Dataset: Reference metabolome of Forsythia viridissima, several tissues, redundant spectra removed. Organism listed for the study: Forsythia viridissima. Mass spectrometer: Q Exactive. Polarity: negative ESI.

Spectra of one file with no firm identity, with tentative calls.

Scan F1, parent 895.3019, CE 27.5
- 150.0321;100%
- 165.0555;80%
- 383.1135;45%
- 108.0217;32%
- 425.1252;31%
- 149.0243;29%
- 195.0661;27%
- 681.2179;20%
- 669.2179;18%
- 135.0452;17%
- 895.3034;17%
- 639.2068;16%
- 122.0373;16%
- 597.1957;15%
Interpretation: Low-mass fragments fit 149.0243 C8H5O3-.

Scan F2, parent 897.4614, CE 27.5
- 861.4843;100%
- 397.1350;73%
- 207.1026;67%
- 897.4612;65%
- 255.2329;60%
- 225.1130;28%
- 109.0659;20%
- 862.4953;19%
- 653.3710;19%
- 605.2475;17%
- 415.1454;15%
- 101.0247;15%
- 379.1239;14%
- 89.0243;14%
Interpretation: Neutral losses: HCl to 861.4843. Low-mass fragments fit 109.0659 C7H9O-, 101.0247 C4H5O3-, 89.0243 C3H5O3-.

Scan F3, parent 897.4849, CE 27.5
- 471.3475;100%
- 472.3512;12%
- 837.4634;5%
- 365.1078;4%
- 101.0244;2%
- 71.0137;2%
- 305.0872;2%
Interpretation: Assigned ions: 837.4634 C44H69O15-, 471.3475 C30H47O4-. Tentative composition C46H73O17-. Likely class: Prenol lipids. (p = 0.85).
Candidates for C46H74O17 [M-H]-, with the chance of each: 11% CC1(C)CCC2(C(=O)O)CCC3(C)C(=CCC4C5(C)CC(O)C(OC6OC(CO)C(O)C(OC7OCC(O)C(O)C7OC7OCC(O)C(O)C7O)C6O)C(C)(C)C5CCC43C)C2C1; 7% CC1(C)CCC2(C(=O)O)CCC3(C)C(=CCC4C5(C)CCC(OC6OCC(OC7OCC(O)C(O)C7O)C(OC7OC(CO)C(O)C(O)C7O)C6O)C(C)(CO)C5CCC43C)C2C1; 82% none of these

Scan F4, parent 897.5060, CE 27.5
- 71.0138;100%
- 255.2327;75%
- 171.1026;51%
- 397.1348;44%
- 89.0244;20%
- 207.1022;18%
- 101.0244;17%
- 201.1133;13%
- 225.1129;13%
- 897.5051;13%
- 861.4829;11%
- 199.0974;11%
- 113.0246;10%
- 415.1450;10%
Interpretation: Peaks explained: 255.2327 C16H31O2-, 171.1026 C9H15O3-, 71.0138 C3H3O2-. C43H77O19-; most likely C43H78O19 as [M-H]-. No structure assigned. (p = 0.80)

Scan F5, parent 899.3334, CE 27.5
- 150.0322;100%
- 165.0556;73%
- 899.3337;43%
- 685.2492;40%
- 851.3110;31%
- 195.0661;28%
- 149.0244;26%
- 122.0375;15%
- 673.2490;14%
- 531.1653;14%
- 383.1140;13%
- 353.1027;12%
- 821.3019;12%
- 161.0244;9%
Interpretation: Peaks explained: 821.3019 C43H49O16-, 383.1140 C21H19O7-, 195.0661 C10H11O4-, 165.0556 C9H9O3-, 161.0244 C9H5O3-, 149.0244 C8H5O3-. C45H55O19-; most likely C45H56O19 as [M-H]-. No structure assigned. (p = 0.77)

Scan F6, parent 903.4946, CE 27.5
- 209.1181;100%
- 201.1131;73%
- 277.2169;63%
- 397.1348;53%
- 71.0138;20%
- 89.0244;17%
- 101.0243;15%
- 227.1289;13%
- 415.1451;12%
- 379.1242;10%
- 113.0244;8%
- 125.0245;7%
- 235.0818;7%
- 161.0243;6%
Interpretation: Peaks explained: 397.1348 C15H25O12-, 209.1181 C12H17O3-, 201.1131 C10H17O4-, 71.0138 C3H3O2-. Tentative composition C45H75O18-. (p = 0.63)

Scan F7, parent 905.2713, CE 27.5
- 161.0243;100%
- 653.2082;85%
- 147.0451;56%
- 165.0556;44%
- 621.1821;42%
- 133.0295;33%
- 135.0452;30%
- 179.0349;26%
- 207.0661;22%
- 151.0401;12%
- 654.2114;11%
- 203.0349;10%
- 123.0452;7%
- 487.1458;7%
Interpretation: Fragment formulas: 653.2082 C30H37O16-, 161.0243 C9H5O3-, 147.0451 C9H7O2-. Tentative composition C42H49O22-. (p = 0.83)

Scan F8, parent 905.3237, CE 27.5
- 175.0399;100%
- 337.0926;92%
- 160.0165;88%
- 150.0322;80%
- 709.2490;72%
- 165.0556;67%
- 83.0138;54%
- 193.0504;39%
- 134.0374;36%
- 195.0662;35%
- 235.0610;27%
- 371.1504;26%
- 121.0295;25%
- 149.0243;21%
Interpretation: Low-mass fragments fit 149.0243 C8H5O3-, 83.0138 C4H3O2-.
